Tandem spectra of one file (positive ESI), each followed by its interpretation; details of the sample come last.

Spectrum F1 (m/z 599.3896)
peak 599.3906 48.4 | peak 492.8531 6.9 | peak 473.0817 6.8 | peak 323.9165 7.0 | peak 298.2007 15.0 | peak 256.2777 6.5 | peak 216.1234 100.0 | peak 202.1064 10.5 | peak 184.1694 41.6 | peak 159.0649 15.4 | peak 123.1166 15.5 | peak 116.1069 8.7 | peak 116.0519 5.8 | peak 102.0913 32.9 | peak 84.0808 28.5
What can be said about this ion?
Small ions: 123.1166 C9H15+, 116.1069 C6H14NO+, 102.0913 C5H12NO+, 84.0808 C5H10N+. Commonly read as 84.0808 (lysine or pipecolate immonium), though other structures fit. Candidate ion formulas, none certain: C31H55N2O9+ 0.31. Retention time: 120 s.

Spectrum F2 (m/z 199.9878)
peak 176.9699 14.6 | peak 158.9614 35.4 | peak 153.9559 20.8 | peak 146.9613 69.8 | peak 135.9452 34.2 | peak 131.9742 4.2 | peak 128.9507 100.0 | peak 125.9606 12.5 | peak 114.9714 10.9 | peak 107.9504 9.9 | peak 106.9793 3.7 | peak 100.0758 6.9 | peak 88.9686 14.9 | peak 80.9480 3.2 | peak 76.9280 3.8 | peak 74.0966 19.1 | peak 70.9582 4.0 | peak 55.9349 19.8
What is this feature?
Reads as inorganic or metal-containing ion. Confidence 0.80. Retention time: 134 s.

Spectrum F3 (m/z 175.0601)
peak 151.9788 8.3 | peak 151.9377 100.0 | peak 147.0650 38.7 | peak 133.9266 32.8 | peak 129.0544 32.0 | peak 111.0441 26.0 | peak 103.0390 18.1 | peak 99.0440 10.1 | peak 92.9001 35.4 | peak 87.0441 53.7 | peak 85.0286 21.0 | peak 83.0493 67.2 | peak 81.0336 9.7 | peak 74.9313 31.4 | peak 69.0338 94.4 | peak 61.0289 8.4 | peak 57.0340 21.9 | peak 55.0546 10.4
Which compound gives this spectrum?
C7H11O5+; most likely C7H10O5 as [M+H]+. No structure assigned. Confidence 0.72. Retention time: 134 s.
Ranked candidates: 0.41 O=COC1COC2C(O)COC12 as [M+H]+; 0.06 [2-(3,4-dihydroxyoxolan-2-yl)-2-hydroxyethyl] formate, O=COCC(O)C1OCC(O)C1O as [M+H-H2O]+; 0.06 3,5,10,11-tetraoxatricyclo[6.2.1.02,6]undecan-7-ol, OC1C2COC(O2)C2OCOC12 as [M+H]+; 0.47 not listed
Fragment ions: 55.0546 C4H7+; 57.0340 C3H5O+; 61.0289 C2H5O2+; 69.0338 C4H5O+; 81.0336 C5H5O+ (loss of C2H6O4); 83.0493 C5H7O+ (loss of C2H4O4); 85.0286 C4H5O2+ (loss of C3H6O3); 87.0441 C4H7O2+ (loss of C3H4O3); 99.0440 C5H7O2+ (loss of C2H4O3); 103.0390 C4H7O3+ (loss of C3H4O2); 111.0441 C6H7O2+ (loss of CH2O2 + H2O); 129.0544 C6H9O3+ (loss of CH2O2); 147.0650 C6H11O4+ (loss of CO)

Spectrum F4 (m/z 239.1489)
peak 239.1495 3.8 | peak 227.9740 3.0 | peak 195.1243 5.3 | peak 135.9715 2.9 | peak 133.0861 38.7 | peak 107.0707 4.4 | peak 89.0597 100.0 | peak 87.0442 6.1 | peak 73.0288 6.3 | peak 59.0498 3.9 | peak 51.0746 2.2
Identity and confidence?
[M+H]+ of C10H22O6, probably pentaethylene glycol, OCCOCCOCCOCCOCCO. Confidence 0.79. Retention time: 130 s.
Ranked candidates for C10H22O6 [M+H]+: 0.79 pentaethylene glycol, OCCOCCOCCOCCOCCO; 0.21 not listed
Fragment ions: 73.0288 C3H5O2+; 87.0442 C4H7O2+; 89.0597 C4H9O2+; 107.0707 C4H11O3+; 133.0861 C6H13O3+; 239.1495 C10H23O6+ precursor

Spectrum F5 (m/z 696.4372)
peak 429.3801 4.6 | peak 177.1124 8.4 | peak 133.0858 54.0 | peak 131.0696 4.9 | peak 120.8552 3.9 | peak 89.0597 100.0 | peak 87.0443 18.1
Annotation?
[M+NH4]+ of C30H62O16, probably HO-PEG15-OH, OCCOCCOCCOCCOCCOCCOCCOCCOCCOCCOCCOCCOCCOCCOCCO. Confidence 0.89. Retention time: 135 s.
Ranked candidates for C30H62O16 [M+NH4]+: 0.89 HO-PEG15-OH, OCCOCCOCCOCCOCCOCCOCCOCCOCCOCCOCCOCCOCCOCCOCCO; 0.11 not listed
Fragment ions: 87.0443 C4H7O2+; 89.0597 C4H9O2+; 131.0696 C6H11O3+; 133.0858 C6H13O3+; 177.1124 C8H17O4+

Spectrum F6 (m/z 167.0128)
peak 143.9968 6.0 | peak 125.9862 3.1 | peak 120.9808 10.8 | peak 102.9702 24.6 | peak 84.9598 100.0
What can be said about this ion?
Reads as inorganic or metal-containing ion. Confidence 0.80. Retention time: 141 s.

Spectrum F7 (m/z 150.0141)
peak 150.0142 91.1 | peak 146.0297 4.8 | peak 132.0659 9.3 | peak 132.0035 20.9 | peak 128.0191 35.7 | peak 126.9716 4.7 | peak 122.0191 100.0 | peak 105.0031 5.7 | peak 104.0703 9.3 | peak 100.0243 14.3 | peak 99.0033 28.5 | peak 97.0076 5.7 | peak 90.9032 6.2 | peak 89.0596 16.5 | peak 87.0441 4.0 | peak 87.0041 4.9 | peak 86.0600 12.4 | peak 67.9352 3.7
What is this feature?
Precursor loses H2O to 132.0035, CO to 122.0191. Retention time: 131 s.

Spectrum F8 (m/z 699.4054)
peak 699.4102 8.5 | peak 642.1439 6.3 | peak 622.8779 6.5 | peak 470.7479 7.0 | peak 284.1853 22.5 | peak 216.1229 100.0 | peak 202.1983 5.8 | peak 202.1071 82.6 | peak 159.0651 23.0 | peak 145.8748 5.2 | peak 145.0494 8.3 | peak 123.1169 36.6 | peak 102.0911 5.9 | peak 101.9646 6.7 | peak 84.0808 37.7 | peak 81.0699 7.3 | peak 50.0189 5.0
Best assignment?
Small ions: 123.1169 C9H15+, 84.0808 C5H10N+, 81.0699 C6H9+. Commonly read as 84.0808 (lysine or pipecolate immonium), though other structures fit. Candidate ion formulas, none certain: C35H59N2O12+ 0.17. Retention time: 131 s.

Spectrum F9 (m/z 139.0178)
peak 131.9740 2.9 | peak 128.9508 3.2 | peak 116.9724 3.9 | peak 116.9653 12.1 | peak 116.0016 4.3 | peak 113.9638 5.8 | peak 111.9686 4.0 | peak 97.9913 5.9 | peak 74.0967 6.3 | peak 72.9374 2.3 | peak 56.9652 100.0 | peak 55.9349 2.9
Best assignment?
Reads as inorganic or metal-containing ion. Confidence 0.80. Retention time: 125 s.

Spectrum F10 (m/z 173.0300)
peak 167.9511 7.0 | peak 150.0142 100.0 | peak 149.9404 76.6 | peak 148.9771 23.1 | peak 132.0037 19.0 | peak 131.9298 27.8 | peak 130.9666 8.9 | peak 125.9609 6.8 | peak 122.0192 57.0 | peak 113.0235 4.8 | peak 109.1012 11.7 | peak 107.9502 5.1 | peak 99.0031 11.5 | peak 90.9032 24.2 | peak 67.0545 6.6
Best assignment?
Reads as inorganic or metal-containing ion. This scan alone may not settle the call. Confidence 0.78. Retention time: 120 s.

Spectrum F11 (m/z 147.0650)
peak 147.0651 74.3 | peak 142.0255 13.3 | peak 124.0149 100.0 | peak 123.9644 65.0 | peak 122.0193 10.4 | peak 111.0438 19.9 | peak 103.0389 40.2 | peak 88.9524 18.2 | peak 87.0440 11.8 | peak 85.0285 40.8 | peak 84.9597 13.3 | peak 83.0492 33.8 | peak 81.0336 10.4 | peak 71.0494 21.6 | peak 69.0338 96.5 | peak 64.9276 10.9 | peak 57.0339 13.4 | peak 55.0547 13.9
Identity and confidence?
Ion formula C6H11O4+; adduct and structure open. Confidence 1.00. Retention time: 138 s.
Ranked candidates: 0.21 Isosorbide, OC1COC2C(O)COC12 as [M+H]+; 0.08 1,5-anhydro-glucitol, OCC1OCC(O)C(O)C1O as [M+H-H2O]+; 0.07 Arabino-2-deoxyhexose, OCC1OC(O)CC(O)C1O as [M+H-H2O]+; 0.05 2-[(1R)-1,2-dihydroxyethyl]oxolane-3,4-diol, OCC(O)C1OCC(O)C1O as [M+H-H2O]+; 0.03 5-[(1R)-1,2-dihydroxyethyl]oxolane-2,4-diol, OCC(O)C1OC(O)CC1O as [M+H-H2O]+; 0.56 not listed
Fragment ions: 55.0547 C4H7+ (loss of C2H4O4); 57.0339 C3H5O+ (loss of C3H6O3); 69.0338 C4H5O+ (loss of C2H6O3); 71.0494 C4H7O+ (loss of C2H4O3); 81.0336 C5H5O+ (loss of CH6O3); 83.0492 C5H7O+ (loss of CH2O2 + H2O); 85.0285 C4H5O2+ (loss of C2H6O2); 87.0440 C4H7O2+ (loss of C2H4O2); 103.0389 C4H7O3+ (loss of C2H4O); 111.0438 C6H7O2+ (loss of 2 H2O); 147.0651 C6H11O4+ precursor

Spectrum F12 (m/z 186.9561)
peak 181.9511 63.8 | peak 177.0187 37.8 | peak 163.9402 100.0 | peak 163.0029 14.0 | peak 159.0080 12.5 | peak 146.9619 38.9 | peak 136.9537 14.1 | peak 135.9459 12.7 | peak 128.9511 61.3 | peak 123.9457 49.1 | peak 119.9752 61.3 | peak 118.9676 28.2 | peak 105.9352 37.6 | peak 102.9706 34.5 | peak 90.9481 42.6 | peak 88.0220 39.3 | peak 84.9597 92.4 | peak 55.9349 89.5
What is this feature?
Reads as inorganic or metal-containing ion. Confidence 0.80. Retention time: 130 s.

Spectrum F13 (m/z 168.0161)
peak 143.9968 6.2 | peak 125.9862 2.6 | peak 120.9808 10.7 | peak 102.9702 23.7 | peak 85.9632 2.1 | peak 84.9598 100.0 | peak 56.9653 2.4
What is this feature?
Reads as inorganic or metal-containing ion. Confidence 0.80. Retention time: 143 s.

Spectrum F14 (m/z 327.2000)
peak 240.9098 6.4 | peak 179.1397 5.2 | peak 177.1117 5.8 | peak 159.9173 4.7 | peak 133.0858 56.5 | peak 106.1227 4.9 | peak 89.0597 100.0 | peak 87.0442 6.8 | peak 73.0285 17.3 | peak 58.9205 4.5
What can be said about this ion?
[M+H]+ of C14H30O8, probably heptaethylene glycol, OCCOCCOCCOCCOCCOCCOCCO. Likely class: Organooxygen compounds. Confidence 0.72. Retention time: 136 s.
Ranked candidates for C14H30O8 [M+H]+: 0.72 heptaethylene glycol, OCCOCCOCCOCCOCCOCCOCCO; 0.28 not listed
Fragment ions: 73.0285 C3H5O2+; 87.0442 C4H7O2+; 89.0597 C4H9O2+; 133.0858 C6H13O3+; 177.1117 C8H17O4+

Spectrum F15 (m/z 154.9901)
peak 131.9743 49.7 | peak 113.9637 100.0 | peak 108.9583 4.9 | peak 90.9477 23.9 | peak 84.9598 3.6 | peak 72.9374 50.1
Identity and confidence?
Reads as inorganic or metal-containing ion. Confidence 0.80. Retention time: 139 s.

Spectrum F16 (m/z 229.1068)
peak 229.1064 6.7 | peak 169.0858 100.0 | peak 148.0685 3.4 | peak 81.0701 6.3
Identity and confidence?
Best ion formula, uncertain: C11H17O5+. Confidence 0.79. Retention time: 134 s.
Ranked candidates for C11H16O5 [M+H]+: 0.15 2-acetyl-3-acetyloxyhept-2-enoic acid, CCCCC(OC(C)=O)=C(C(C)=O)C(=O)O; 0.03 dimethyl 2-acetyl-2-(2-methylprop-1-enyl)propanedioate, COC(=O)C(C=C(C)C)(C(C)=O)C(=O)OC; 0.82 not listed
Fragment ions: 81.0701 C6H9+; 169.0858 C9H13O3+ (loss of C2H4O2); 229.1064 C11H17O5+ precursor

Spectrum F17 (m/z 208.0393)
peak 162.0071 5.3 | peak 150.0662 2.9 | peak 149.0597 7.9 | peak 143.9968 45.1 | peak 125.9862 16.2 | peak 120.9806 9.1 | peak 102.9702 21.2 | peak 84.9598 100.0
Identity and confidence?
Reads as calcium adduct ion (CaC7H10N3O2+). Confidence 0.80. Retention time: 135 s.

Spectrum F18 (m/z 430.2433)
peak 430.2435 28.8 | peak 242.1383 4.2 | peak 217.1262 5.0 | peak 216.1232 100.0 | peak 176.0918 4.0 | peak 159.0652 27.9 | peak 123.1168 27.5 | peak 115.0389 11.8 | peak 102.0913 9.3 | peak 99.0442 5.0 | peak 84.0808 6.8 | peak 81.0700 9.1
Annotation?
[M+H]+ of C21H35NO8, probably COC(=O)CCC(=O)OCCN1C(C)(C)CC(OC(=O)CCC(=O)OC)CC1(C)C. Confidence 0.78. Retention time: 133 s.
Ranked candidates for C21H35NO8 [M+H]+: 0.78 COC(=O)CCC(=O)OCCN1C(C)(C)CC(OC(=O)CCC(=O)OC)CC1(C)C; 0.22 not listed
Fragment ions: 81.0700 C6H9+; 84.0808 C5H10N+ tetrahydropyridinium (piperidine type); 99.0442 C5H7O2+; 102.0913 C5H12NO+; 115.0389 C5H7O3+; 123.1168 C9H15+; 159.0652 C7H11O4+; 176.0918 C7H14NO4+; 216.1232 C10H18NO4+; 242.1383 C12H20NO4+; 430.2435 C21H36NO8+ precursor

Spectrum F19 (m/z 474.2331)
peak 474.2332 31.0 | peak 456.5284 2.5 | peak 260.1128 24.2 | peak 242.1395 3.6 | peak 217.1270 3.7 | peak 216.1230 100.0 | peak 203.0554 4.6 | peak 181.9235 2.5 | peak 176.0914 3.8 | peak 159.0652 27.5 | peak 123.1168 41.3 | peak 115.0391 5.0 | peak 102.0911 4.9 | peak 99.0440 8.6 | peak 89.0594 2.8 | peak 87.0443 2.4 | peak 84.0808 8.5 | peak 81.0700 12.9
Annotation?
Best ion formula, uncertain: C22H36NO10+. Confidence 0.70. Retention time: 121 s.
Fragment ions: 81.0700 C6H9+; 84.0808 C5H10N+; 99.0440 C5H7O2+; 102.0911 C5H12NO+; 115.0391 C5H7O3+; 123.1168 C9H15+; 159.0652 C7H11O4+; 203.0554 C8H11O6+; 216.1230 C10H18NO4+; 260.1128 C11H18NO6+; 474.2332 C22H36NO10+ precursor

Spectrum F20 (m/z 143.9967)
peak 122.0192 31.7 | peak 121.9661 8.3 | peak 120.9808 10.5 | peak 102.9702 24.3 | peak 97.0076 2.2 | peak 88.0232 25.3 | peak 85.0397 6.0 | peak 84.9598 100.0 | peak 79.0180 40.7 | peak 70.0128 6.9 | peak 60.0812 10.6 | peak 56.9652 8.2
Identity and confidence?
Small ions: 79.0180 C5H3O+. Retention time: 128 s.

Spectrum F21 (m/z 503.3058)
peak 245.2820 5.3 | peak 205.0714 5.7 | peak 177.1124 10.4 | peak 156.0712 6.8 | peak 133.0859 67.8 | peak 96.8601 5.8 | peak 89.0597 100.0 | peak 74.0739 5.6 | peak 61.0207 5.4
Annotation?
[M+H]+ of C22H46O12; best candidate, uncertain: undecaethylene glycol, OCCOCCOCCOCCOCCOCCOCCOCCOCCOCCOCCO. Likely class: Organooxygen compounds. Confidence 0.67. Retention time: 122 s.
Ranked candidates for C22H46O12 [M+H]+: 0.67 undecaethylene glycol, OCCOCCOCCOCCOCCOCCOCCOCCOCCOCCOCCO; 0.33 not listed
Fragment ions: 89.0597 C4H9O2+; 133.0859 C6H13O3+; 177.1124 C8H17O4+; 205.0714 C8H13O6+

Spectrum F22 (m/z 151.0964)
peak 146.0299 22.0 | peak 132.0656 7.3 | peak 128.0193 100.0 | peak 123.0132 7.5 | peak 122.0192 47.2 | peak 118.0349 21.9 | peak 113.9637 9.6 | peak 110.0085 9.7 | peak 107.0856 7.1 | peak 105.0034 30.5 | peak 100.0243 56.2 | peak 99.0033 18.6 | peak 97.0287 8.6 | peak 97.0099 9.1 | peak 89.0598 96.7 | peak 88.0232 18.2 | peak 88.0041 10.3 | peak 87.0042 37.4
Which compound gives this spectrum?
Ion formula C6H15O4+; adduct and structure open. Some main peaks are unassigned, so the spectrum may be mixed. Retention time: 127 s.

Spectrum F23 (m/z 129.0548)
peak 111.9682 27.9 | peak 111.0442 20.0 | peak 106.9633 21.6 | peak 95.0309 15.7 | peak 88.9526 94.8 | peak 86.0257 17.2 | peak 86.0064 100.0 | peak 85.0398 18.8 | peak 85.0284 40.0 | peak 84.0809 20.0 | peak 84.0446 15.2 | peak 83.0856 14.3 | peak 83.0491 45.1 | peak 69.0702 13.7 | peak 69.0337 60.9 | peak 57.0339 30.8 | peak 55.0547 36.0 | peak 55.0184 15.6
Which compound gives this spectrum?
Precursor loses H2O to 111.0442, CH2O2 to 83.0491, C2H4O2 to 69.0337, C2H2O3 to 55.0547. Small ions: 111.0442 C6H7O2+, 85.0398 C3H5N2O+, 85.0284 C4H5O2+, 84.0446 C4H6NO+, 83.0491 C5H7O+, 69.0702 C5H9+, 69.0337 C4H5O+, 57.0339 C3H5O+, 55.0547 C4H7+, 55.0184 C3H3O+. Commonly read as 84.0446 (glutamate or glutamine fragment), though other structures fit. Retention time: 128 s.

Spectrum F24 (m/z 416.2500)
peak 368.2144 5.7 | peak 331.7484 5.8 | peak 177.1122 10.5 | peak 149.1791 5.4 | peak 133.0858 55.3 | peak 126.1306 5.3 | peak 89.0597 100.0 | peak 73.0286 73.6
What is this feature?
C17H38NO10+; most likely C17H34O10 as [M+NH4]+. No structure assigned. Likely class: Carboxylic acids and derivatives. Confidence 0.90. Retention time: 121 s.
Ranked candidates for C17H34O10 [M+NH4]+: 0.21 O=COCCOCCOCCOCCOCCOCCOCCOCCO (in silico); 0.79 not listed
Fragment ions: 73.0286 C3H5O2+; 89.0597 C4H9O2+; 133.0858 C6H13O3+; 177.1122 C8H17O4+

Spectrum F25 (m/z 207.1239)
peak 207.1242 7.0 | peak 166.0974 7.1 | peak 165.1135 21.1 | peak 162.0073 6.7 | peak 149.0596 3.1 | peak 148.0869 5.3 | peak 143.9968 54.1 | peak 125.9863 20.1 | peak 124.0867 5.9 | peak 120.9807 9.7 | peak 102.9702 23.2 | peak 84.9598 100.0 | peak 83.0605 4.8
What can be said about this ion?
Best ion formula, uncertain: C10H15N4O+. The call may need more than this one scan. Some main peaks are unassigned, so the spectrum may be mixed. Retention time: 146 s.

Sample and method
Source given for the study: environmental samples
Acquired on: Q Exactive
Study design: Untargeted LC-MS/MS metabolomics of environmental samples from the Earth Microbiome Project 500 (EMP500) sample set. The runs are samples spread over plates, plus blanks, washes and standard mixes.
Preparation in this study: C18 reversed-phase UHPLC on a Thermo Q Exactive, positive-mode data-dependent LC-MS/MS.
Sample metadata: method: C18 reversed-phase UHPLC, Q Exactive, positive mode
Project: EMP 500 Metabolomics
Accession: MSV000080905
